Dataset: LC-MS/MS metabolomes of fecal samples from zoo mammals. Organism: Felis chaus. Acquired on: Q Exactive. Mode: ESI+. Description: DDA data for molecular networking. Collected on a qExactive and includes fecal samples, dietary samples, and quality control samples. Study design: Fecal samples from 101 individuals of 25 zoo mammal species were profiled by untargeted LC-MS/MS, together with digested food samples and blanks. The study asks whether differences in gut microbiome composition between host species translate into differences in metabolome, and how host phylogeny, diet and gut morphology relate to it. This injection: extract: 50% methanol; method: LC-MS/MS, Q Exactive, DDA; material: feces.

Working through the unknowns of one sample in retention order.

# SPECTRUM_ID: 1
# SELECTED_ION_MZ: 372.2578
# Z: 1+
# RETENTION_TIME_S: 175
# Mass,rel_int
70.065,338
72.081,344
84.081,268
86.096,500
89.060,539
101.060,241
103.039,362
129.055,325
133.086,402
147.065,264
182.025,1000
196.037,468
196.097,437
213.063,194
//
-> Ion formula probably C16H38NO8+. Class: Organooxygen compounds. A better scan would help confirm this. Confidence 0.81.
Peak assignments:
- 89.060 C4H9O2+
- 101.060 C5H9O2+
- 103.039 C4H7O3+
- 129.055 C6H9O3+
- 133.086 C6H13O3+
- 147.065 C6H11O4+
- 196.097 C10H14NO3+

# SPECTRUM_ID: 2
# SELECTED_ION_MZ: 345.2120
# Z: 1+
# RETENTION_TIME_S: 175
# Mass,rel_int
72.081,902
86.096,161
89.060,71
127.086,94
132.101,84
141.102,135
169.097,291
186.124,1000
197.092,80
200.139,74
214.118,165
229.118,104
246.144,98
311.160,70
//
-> Likely formula C15H28N4O5 ([M+H]+, ion C15H29N4O5+). Confidence 0.89.
Chance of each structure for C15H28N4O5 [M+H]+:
- Val-Asn-Ile, CCC(C)C(NC(=O)C(CC(N)=O)NC(=O)C(N)C(C)C)C(=O)O, p=0.17
- Val-Asn-Leu, CC(C)CC(NC(=O)C(CC(N)=O)NC(=O)C(N)C(C)C)C(=O)O, p=0.14
- none of these, p=0.69
Peak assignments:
- 72.081 C4H10N+
- 86.096 C5H12N+
- 89.060 C4H9O2+
- 127.086 C6H11N2O+
- 132.101 C6H14NO2+
- 141.102 C7H13N2O+
- 169.097 C8H13N2O2+
- 186.124 C8H16N3O2+
- 197.092 C9H13N2O3+
- 200.139 C9H18N3O2+
- 214.118 C9H16N3O3+
- 229.118 C10H17N2O4+
- 246.144 C10H20N3O4+

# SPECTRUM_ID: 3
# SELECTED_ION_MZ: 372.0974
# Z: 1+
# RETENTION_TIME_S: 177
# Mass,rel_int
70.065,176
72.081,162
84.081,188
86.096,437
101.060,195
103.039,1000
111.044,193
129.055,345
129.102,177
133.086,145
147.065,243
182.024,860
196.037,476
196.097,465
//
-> [M+Na]+ of C16H19N3O4S; a weak lead is Ampicillin, CC1(C)SC2C(NC(=O)C(N)c3ccccc3)C(=O)N2C1C(=O)O or something close to it. Confidence 0.56.
Chance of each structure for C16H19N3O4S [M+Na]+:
- Ampicillin, CC1(C)SC2C(NC(=O)C(N)c3ccccc3)C(=O)N2C1C(=O)O, p=0.56
- CC1(C)SC(C2NC(=O)C(c3ccccc3)NC2=O)NC1C(=O)O, p=0.15
- Penicillin T, CC1(C)SC2C(NC(=O)Cc3ccc(N)cc3)C(=O)N2C1C(=O)O, p=0.07
- none of these, p=0.22
Peak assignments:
- 70.065 C4H8N+
- 72.081 C4H10N+
- 84.081 C5H10N+
- 86.096 C5H12N+
- 101.060 C5H9O2+
- 103.039 C4H7O3+
- 111.044 C6H7O2+
- 129.055 C6H9O3+
- 129.102 C6H13N2O+
- 147.065 C6H11O4+
- 196.037 C10H7NNaO2+
- 196.097 C10H14NO3+

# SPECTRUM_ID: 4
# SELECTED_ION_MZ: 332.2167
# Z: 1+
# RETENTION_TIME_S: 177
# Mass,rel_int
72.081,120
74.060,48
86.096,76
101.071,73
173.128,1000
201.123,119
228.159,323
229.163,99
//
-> Likely formula C15H29N3O5 ([M+H]+, ion C15H30N3O5+). Confidence 0.96.
Chance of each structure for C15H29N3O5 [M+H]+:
- Thr-Val-Leu, CC(C)CC(NC(=O)C(NC(=O)C(N)C(C)O)C(C)C)C(=O)O, p=0.21
- Thr-Val-Ile, CCC(C)C(NC(=O)C(NC(=O)C(N)C(C)O)C(C)C)C(=O)O, p=0.09
- none of these, p=0.70
Peak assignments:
- 72.081 C4H10N+
- 74.060 C3H8NO+
- 86.096 C5H12N+
- 101.071 C4H9N2O+
- 173.128 C8H17N2O2+
- 201.123 C9H17N2O3+
- 228.159 C12H22NO3+

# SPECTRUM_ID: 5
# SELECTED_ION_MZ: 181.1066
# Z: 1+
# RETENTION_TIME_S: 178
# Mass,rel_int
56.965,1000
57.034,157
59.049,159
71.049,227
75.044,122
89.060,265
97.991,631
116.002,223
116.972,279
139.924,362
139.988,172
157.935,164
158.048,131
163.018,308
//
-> Likely formula C7H16O5 ([M+H]+, ion C7H17O5+). Some main peaks are unassigned, so the spectrum may be mixed.

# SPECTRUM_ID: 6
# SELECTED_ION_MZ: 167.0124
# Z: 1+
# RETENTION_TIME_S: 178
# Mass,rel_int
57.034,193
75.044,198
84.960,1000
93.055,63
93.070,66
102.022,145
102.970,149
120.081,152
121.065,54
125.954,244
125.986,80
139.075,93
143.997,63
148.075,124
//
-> Likely inorganic or metal-containing ion. A better scan would help confirm this. Confidence 0.78.

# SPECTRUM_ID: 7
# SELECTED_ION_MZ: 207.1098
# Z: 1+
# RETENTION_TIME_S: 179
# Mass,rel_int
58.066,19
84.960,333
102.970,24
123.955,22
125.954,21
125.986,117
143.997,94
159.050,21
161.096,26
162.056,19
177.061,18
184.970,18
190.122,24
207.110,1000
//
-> The ion is C9H16N2NaO2+. Another ion of the same compound would help confirm this.

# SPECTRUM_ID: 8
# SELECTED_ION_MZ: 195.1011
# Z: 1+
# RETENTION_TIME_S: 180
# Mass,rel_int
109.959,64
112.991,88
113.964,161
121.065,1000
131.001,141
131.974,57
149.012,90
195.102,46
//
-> Small ions: 121.065 C8H9O+. Tentative formulas, best first: C11H15O3+ (score 0.17, explains 40%). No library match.

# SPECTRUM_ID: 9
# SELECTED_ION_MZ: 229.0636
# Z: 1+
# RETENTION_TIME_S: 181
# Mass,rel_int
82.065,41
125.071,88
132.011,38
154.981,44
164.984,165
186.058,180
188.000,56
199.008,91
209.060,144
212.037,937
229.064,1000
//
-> Likely iron adduct ion: FeC11H18Na+. Confidence 0.83.

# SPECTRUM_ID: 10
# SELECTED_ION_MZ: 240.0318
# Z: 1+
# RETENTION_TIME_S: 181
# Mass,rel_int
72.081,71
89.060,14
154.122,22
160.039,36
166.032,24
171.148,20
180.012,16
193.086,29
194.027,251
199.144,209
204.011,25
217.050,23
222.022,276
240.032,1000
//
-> Precursor loses H2O to 222.022, CH2O2 to 194.027. Formula: undetermined. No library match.

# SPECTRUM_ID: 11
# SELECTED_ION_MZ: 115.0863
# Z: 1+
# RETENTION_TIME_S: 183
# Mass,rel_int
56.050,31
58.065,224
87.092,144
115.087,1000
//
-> Tentatively 1,3-Dimethyl-2-imidazolidinone, CN1CCN(C)C1=O (C5H10N2O, [M+H]+). Confidence 0.68.
Chance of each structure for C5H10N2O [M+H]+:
- 1,3-Dimethyl-2-imidazolidinone, CN1CCN(C)C1=O, p=0.68
- 1-methylpiperazin-2-one, CN1CCNCC1=O, p=0.07
- none of these, p=0.25
Peak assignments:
- 56.050 C3H6N+
- 58.065 C3H8N+
- 87.092 C4H11N2+
- 115.087 C5H11N2O+ precursor

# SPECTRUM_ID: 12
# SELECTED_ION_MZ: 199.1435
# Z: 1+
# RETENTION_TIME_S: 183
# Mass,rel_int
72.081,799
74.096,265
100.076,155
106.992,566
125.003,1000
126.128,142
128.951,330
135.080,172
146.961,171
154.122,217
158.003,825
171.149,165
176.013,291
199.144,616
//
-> Ion formula probably C10H19N2O2+. Some main peaks are unassigned, so the spectrum may be mixed.

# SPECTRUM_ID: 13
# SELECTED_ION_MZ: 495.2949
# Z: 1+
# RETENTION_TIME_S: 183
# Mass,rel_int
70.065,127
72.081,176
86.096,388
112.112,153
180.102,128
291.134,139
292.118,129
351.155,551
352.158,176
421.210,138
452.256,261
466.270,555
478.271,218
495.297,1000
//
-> Likely formula C28H38N4O4 ([M+H]+, ion C28H39N4O4+). A better scan would help confirm this. Confidence 0.86.
Chance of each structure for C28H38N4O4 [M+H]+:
- O=C1CC2NCCCNCCCCN(CCCN1)C(=O)CCc1ccc(O)c(c1)Oc1ccc2cc1 (in silico), p=0.09
- O=C1CC(c2ccc(O)cc2)NCCCNCCCCN(C(=O)C=Cc2ccc(O)cc2)CCCN1, p=0.03
- none of these, p=0.88
Peak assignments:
- 70.065 C4H8N+
- 72.081 C4H10N+
- 86.096 C5H12N+
- 112.112 C7H14N+
- 180.102 C10H14NO2+
- 291.134 C15H19N2O4+
- 452.256 C26H34N3O4+
- 466.270 C27H36N3O4+
- 478.271 C28H36N3O4+
- 495.297 C28H39N4O4+ precursor

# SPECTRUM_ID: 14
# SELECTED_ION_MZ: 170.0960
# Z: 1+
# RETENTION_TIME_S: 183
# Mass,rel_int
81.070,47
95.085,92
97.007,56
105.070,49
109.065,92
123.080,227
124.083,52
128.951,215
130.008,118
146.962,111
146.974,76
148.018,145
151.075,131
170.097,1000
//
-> Ion formula probably C12H12N+.

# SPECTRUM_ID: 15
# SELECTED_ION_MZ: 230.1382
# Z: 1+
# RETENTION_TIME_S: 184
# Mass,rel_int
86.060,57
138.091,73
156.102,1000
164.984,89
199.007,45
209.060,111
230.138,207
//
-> Likely formula C11H19NO4 ([M+H]+, ion C11H20NO4+). A better scan would help confirm this. Confidence 0.82.
Peak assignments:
- 86.060 C4H8NO+
- 138.091 C8H12NO+
- 156.102 C8H14NO2+
- 230.138 C11H20NO4+ precursor
